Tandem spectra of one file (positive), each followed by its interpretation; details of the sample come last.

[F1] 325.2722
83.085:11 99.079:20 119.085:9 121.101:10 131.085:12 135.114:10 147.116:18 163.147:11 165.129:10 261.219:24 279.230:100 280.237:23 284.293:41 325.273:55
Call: Likely formula C20H36O3 ([M+H]+, ion C20H37O3+). This scan alone may not settle the call. Estimated probability 0.77. Retention 10.0 min.
Peaks:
83.085 C6H11+
119.085 C9H11+
121.101 C9H13+
131.085 C10H11+
147.116 C11H15+
163.147 C12H19+
261.219 C18H29O+
279.230 C18H31O2+
325.273 C20H37O3+ (precursor)

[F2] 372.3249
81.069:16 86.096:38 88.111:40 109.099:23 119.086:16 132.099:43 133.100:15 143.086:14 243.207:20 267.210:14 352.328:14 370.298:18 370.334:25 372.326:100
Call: The ion is C25H42NO+. This scan alone may not settle the call. Retention 10.0 min.

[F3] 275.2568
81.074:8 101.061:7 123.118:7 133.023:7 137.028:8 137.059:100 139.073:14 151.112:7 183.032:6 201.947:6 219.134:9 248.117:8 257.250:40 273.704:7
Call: Tentative composition C16H35O3+. Possibly formed in the source. Retention 10.0 min.

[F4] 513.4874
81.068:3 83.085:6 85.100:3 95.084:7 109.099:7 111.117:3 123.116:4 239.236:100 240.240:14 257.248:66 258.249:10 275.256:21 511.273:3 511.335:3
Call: The ion is C32H65O4+. This scan alone may not settle the call. Estimated probability 0.93. Retention 10.0 min.
Peaks:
83.085 C6H11+
95.084 C7H11+
123.116 C9H15+
239.236 C16H31O+
275.256 C16H35O3+

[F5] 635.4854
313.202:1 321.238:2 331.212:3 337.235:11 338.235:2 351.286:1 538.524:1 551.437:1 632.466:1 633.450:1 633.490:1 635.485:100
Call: Tentative composition C36H68NaO7+. Retention 10.1 min.
Peaks:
321.238 C18H34NaO3+
337.235 C20H33O4+
351.286 C20H40NaO3+
635.485 C36H68NaO7+ (precursor)

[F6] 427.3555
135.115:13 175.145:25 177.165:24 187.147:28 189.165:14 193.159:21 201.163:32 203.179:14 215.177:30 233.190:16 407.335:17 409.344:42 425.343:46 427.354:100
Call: Tentative composition C29H47O2+. This scan alone may not settle the call. Retention 10.1 min.

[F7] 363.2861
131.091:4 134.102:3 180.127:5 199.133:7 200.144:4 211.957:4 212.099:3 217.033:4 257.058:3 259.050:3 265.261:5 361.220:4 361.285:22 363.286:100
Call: The ion is C21H40NaO3+. This ion alone may not settle the call. Retention 10.1 min.

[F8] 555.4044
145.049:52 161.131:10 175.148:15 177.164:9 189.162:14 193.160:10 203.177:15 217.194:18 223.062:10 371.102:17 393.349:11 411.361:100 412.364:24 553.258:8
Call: Tentative composition C35H55O5+. This scan alone may not settle the call. Estimated probability 0.80. Retention 10.2 min.
Peaks:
145.049 C6H9O4+
161.131 C12H17+
175.148 C13H19+
189.162 C14H21+
217.194 C16H25+
393.349 C29H45+
411.361 C29H47O+

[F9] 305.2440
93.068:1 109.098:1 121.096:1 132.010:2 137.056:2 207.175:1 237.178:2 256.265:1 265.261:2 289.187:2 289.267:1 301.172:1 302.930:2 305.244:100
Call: The ion is C18H34NaO2+. This ion alone may not settle the call. Retention 10.2 min.

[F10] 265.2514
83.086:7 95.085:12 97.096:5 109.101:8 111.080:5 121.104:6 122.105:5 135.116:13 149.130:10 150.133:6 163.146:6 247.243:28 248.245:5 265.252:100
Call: The ion is C18H33O+. This scan alone may not settle the call. Retention 10.2 min.

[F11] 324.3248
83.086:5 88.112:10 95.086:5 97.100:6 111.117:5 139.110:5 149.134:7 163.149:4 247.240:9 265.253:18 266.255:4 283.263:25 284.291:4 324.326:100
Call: Tentative composition C21H42NO+. This scan alone may not settle the call. Retention 10.2 min.

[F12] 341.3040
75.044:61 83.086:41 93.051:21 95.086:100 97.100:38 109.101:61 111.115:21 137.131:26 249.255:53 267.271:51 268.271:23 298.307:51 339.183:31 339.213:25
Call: Fragments with one fitting formula: 137.131 C10H17+, 109.101 C8H13+, 83.086 C6H11+, 75.044 C3H7O2+. Retention 10.3 min.

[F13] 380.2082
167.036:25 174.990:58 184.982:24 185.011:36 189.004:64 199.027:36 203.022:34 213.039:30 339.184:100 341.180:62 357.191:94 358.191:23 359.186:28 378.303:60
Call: No annotation. Retention 10.3 min.

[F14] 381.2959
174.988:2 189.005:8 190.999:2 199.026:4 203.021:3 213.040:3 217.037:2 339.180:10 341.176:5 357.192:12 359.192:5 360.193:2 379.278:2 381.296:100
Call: The ion is C21H42NaO4+. This ion alone may not settle the call. Retention 10.3 min.

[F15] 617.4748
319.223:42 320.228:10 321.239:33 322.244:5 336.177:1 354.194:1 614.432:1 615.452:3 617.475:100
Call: Likely formula C36H66O6 ([M+Na]+, ion C36H66NaO6+). Estimated probability 0.77. Retention 10.4 min.
Peaks:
319.223 C18H32NaO3+
321.239 C18H34NaO3+
617.475 C36H66NaO6+ (precursor)

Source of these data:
Source: Mus musculus
Instrument: maXis
Preparation in this study: Tissue and biofluid extracts analysed by LC-MS/MS on a Bruker maXis qTOF; dilution series and pooled mixes included as quality controls.
This injection: treatment: saline, Streptococcus; material: feces
Data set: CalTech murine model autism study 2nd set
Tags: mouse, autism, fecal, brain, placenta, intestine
